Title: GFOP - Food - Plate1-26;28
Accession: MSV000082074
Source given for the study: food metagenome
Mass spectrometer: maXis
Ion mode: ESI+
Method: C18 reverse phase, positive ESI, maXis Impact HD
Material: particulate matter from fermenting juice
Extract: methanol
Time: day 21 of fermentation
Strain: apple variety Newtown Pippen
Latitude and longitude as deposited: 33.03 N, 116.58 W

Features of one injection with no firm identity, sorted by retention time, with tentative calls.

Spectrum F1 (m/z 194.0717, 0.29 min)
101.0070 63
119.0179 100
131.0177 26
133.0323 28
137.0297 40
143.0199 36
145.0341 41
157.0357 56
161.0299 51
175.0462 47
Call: No formula scored well. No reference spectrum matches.

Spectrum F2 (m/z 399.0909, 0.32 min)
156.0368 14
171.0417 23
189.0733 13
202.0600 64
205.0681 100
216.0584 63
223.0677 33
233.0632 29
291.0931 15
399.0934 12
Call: No formula scored well. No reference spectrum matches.

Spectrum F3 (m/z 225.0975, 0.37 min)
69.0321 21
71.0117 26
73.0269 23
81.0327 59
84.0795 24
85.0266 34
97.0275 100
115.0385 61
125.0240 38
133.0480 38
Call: No formula scored well. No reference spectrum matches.

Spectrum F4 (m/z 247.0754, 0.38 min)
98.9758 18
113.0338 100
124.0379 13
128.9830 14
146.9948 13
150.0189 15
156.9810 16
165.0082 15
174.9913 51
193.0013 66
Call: Small ions: 113.0338 C4H5N2O2+. No formula scored well. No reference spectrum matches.

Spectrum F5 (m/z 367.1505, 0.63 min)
132.0797 6 C9H10N+
144.0813 11 C10H10N+
146.0600 34 C9H8NO+
159.0905 6 C10H11N2+
188.0712 100 C11H10NO2+
189.0734 12
205.0976 7 C11H13N2O2+
230.0818 40 C13H12NO3+
231.0853 5
350.1227 14 C17H20NO7+
Call: [M+H]+ of C17H22N2O7; a weak lead is 1-beta-D-Glucopyranosyl-L-tryptophan, NC(Cc1cn(C2OC(CO)C(O)C(O)C2O)c2ccccc12)C(=O)O or something close to it.
Structure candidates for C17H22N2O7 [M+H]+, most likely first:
- Tryptophan 2-C-mannoside, NC(Cc1c(C2OC(CO)C(O)C(O)C2O)[nH]c2ccccc12)C(=O)O 0.29
- 1-beta-D-Glucopyranosyl-L-tryptophan, NC(Cc1cn(C2OC(CO)C(O)C(O)C2O)c2ccccc12)C(=O)O 0.09
- NC(Cc1c[nH]c2ccccc12)C(=O)OC1C(O)OC(CO)C(O)C1O 0.04
- other 0.58

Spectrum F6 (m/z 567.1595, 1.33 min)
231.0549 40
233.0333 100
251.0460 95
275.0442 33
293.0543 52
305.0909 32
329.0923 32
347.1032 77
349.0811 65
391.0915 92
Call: Tentative formulas, best first: C26H28N2NaO11+ 0.11. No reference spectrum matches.

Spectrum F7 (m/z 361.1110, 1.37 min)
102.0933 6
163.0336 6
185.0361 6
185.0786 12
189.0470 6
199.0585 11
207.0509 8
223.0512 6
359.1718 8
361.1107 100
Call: Best ion formula, uncertain: C13H22NaO10+. This ion alone may not settle the call.

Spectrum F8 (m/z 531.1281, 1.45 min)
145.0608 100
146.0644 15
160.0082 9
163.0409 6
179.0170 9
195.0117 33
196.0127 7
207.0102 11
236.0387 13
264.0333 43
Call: Small ions: 145.0608 C5H9N2O3+. No formula scored well. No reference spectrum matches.
